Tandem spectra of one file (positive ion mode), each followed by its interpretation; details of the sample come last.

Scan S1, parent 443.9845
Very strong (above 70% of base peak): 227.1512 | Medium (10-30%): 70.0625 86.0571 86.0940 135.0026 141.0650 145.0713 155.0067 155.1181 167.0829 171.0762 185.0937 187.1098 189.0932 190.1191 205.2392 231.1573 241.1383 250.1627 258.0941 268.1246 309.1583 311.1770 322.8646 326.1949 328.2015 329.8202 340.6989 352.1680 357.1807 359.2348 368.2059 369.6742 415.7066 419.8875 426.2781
By mass alone: 171.0762 C7H11N2O3+, 155.1181 C8H15N2O+. Retention 198 s.

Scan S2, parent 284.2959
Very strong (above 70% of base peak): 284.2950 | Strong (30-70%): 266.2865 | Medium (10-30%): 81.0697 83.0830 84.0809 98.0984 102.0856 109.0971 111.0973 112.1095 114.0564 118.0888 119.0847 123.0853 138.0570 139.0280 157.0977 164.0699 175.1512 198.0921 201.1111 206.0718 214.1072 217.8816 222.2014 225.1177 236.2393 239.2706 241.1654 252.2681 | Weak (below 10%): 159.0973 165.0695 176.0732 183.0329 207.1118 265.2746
Mass differences fit H2O to 266.2865. By mass alone: 84.0809 C5H10N+, 81.0697 C6H9+. Possible markers: 84.0809 (lysine or pipecolate immonium). Retention 613 s.

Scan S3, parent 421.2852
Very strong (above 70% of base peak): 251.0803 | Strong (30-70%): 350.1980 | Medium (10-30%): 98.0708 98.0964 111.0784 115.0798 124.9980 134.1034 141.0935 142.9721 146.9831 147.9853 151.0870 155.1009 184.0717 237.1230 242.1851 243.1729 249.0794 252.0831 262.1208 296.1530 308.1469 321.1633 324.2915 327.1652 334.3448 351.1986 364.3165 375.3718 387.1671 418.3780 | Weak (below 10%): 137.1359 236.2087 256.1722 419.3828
Best ion formula, uncertain: C27H37N2O2+. Much of the strong signal is not assigned to this ion. Retention 638 s.

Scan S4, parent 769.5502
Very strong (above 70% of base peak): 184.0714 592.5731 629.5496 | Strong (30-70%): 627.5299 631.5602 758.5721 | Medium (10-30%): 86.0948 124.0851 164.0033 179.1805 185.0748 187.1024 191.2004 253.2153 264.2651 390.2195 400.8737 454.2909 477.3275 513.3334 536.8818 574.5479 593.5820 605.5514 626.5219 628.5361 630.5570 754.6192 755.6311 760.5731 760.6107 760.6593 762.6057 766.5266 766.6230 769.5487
Best ion formula, uncertain: C42H78N2O8P+. Retention 639 s.

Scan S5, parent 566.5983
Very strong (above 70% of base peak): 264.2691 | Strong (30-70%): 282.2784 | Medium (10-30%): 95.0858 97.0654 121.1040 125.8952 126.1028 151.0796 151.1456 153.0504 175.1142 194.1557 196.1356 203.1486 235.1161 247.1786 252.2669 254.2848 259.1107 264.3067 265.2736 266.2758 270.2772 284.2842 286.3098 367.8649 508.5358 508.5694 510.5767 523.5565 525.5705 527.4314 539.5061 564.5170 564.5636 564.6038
By mass alone: 126.1028 C6H12N3+, 97.0654 C6H9O+, 95.0858 C7H11+. Retention 742 s.

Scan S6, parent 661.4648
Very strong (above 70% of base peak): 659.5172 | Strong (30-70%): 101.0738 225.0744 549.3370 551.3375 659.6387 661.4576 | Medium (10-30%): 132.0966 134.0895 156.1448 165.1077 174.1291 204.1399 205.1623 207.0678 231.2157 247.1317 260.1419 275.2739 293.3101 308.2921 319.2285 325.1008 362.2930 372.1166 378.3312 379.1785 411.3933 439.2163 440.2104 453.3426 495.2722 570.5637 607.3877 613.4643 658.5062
Mass differences fit CH4S to 613.4643. Retention 745 s.

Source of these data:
Organism listed for the study: Homo sapiens
MS platform: maXis
Study design: Co-cultures of cystic fibrosis sputum samples with fermented food samples were grown in the WinCF system. Designs include fermented foods alone, sputum alone, sputum with food, and fermented foods at varying pH.
Material: fermented food
Food sample: FF5
Data set: CF Sputum vs. Food
